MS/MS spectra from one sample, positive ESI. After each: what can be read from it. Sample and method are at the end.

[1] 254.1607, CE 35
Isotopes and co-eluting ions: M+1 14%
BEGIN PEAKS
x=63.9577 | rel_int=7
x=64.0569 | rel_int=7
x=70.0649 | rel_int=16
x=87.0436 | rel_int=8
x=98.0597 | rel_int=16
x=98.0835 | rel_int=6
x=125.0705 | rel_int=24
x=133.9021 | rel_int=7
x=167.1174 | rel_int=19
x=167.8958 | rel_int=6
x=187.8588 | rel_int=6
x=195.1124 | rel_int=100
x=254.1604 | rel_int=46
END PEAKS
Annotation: Tentatively Verpacamide A, NC(N)=NCCCC1NC(=O)C2CCCN2C1=O or a related isomer (C11H19N5O2, [M+H]+). (p = 0.65). RT 8.1 min.
Peaks: 254.1604 = precursor; 195.1124 = C10H15N2O2+; 167.1174 = C9H15N2O+; 125.0705 = C6H9N2O+; 98.0597 = C5H8NO+; 87.0436 = C4H7O2+; 70.0649 = C4H8N+
Chance of each structure for C11H19N5O2 [M+H]+: Verpacamide A, NC(N)=NCCCC1NC(=O)C2CCCN2C1=O 0.65; something else 0.35

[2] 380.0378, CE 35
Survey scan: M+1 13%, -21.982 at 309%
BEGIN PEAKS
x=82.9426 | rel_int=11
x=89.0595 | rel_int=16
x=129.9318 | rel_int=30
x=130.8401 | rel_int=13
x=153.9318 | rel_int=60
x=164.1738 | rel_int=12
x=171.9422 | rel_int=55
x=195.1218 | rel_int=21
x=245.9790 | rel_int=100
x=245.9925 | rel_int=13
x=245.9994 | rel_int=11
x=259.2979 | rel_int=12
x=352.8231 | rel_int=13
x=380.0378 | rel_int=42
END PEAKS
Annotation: Likely inorganic or metal-containing ion. (p = 0.80). RT 8.0 min.

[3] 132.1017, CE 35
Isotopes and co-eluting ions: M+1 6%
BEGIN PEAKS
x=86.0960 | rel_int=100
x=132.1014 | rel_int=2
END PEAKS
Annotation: Tentatively Isoleucine, CCC(C)C(N)C(=O)O or a related isomer (C6H13NO2, [M+H]+). Class: Carboxylic acids and derivatives. (p = 0.53). RT 8.1 min.
Peaks: 132.1014 = precursor; 86.0960 = C5H12N+
Chance of each structure for C6H13NO2 [M+H]+: Isoleucine, CCC(C)C(N)C(=O)O 0.53; Leucine, CC(C)CC(N)C(=O)O 0.09; Norleucine, CCCCC(N)C(=O)O 0.03; something else 0.35

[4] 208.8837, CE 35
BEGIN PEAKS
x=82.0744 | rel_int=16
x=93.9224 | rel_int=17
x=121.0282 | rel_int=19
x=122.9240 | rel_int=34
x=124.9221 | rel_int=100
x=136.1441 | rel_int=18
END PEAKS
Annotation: Likely inorganic or metal-containing ion. (p = 0.65). RT 8.1 min.

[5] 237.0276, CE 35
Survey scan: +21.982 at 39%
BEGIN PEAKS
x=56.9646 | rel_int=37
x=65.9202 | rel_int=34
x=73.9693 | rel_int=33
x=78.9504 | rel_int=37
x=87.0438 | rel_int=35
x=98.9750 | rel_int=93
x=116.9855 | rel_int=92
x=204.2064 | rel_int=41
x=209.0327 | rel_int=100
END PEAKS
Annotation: Likely inorganic or metal-containing ion. (p = 0.65). RT 8.0 min.

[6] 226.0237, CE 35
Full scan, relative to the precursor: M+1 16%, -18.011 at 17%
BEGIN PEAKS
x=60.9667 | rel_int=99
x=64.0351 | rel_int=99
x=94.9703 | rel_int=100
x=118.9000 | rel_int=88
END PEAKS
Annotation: Likely inorganic or metal-containing ion. (p = 0.65). RT 8.1 min.

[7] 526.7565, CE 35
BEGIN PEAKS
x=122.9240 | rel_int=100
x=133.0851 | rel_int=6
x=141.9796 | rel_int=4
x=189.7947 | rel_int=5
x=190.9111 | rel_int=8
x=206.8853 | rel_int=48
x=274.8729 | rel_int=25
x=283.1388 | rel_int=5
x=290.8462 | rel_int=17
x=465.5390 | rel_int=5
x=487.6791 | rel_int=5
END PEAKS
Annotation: Likely inorganic or metal-containing ion. (p = 0.80) The spectrum may be mixed. RT 8.1 min.

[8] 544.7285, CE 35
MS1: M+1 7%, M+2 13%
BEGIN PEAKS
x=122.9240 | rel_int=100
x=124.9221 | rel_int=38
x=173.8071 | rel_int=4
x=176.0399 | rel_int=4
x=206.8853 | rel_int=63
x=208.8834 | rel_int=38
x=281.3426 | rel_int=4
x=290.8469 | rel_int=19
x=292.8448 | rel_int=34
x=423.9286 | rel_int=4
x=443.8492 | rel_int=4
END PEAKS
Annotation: Likely inorganic or metal-containing ion. (p = 0.80). RT 8.1 min.

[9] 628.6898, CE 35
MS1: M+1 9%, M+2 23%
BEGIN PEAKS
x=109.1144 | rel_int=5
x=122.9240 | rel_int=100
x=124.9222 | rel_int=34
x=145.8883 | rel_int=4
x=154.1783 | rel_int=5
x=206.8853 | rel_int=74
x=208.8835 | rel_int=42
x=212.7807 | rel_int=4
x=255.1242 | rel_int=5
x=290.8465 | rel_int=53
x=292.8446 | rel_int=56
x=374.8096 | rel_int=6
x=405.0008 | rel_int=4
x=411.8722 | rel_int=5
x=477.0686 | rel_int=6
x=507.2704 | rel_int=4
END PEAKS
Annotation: Likely inorganic or metal-containing ion. (p = 0.80). RT 8.1 min.

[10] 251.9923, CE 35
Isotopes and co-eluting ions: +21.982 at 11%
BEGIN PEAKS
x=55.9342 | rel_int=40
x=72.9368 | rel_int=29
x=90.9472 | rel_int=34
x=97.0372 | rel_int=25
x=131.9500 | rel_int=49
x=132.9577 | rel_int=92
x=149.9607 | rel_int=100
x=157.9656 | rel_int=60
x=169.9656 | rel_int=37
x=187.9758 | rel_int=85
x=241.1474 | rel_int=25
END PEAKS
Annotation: Likely inorganic or metal-containing ion. (p = 0.80). RT 8.0 min.

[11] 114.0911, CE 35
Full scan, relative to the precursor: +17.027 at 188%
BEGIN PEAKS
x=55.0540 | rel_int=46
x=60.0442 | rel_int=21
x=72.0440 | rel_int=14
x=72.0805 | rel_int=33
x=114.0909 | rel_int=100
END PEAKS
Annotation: Ion C6H12NO+, likely [M+H]+ of C6H11NO; structure open. (p = 0.90). RT 8.1 min.
Peaks: 114.0909 = precursor; 72.0805 = C4H10N+; 72.0440 = C3H6NO+; 60.0442 = C2H6NO+; 55.0540 = C4H7+
Chance of each structure for C6H11NO [M+H]+: N-(cyclopropylmethyl)acetamide, CC(=O)NCC1CC1 0.14; N-cyclobutylacetamide, CC(=O)NC1CCC1 0.08; N-[(E)-but-2-enyl]acetamide, CC=CCNC(C)=O 0.07; 2-(cyclopropylmethylamino)acetaldehyde, O=CCNCC1CC1 0.04; something else 0.67

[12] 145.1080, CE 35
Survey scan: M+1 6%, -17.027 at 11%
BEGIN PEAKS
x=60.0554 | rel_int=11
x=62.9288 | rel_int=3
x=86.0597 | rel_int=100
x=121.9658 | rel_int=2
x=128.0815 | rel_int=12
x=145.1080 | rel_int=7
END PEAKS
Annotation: Likely 4-guanidinobutanamide, NC(=O)CCCN=C(N)N (C5H12N4O, [M+H]+). (p = 0.82). RT 8.1 min.
Peaks: 145.1080 = precursor; 128.0815 = C5H10N3O+; 86.0597 = C4H8NO+ from *CCCC(N)=O
Chance of each structure for C5H12N4O [M+H]+: 4-guanidinobutanamide, NC(=O)CCCN=C(N)N 0.82; something else 0.18

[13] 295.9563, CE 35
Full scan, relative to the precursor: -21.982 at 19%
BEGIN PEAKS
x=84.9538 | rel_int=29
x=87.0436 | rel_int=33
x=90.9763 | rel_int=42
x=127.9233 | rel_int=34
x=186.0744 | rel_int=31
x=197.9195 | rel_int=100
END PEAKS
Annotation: Tentative composition C6H8ClKNO8+. Some main peaks are unassigned, so the spectrum may be mixed. RT 8.1 min.

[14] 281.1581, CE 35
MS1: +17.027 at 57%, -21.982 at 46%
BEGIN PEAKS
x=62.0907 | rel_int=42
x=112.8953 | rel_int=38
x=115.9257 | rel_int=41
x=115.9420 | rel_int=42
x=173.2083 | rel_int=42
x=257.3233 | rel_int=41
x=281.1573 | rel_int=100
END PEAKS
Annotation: Composition C11H22N4NaO3+; not identified further. This ion alone may not settle the call. Some main peaks are unassigned, so the spectrum may be mixed. RT 8.1 min.

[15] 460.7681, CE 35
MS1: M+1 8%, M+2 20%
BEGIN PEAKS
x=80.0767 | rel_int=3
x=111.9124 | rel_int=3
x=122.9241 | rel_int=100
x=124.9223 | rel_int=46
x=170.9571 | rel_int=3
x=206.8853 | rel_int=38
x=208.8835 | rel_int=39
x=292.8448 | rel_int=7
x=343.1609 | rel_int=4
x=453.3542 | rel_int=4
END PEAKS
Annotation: Likely inorganic or metal-containing ion. (p = 0.80). RT 8.1 min.

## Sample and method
Sample origin: Homo sapiens
Instrument: Obitrap ID-X Tribrid
Study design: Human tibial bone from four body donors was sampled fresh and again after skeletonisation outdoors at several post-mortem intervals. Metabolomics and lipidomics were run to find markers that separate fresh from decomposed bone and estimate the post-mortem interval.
Material: tibial bone
Method: HILIC, positive ESI, metabolomics
Decomposition stage: Skeletonised
Clinical group: deceased body donor
Time: 872 days post-mortem
Title: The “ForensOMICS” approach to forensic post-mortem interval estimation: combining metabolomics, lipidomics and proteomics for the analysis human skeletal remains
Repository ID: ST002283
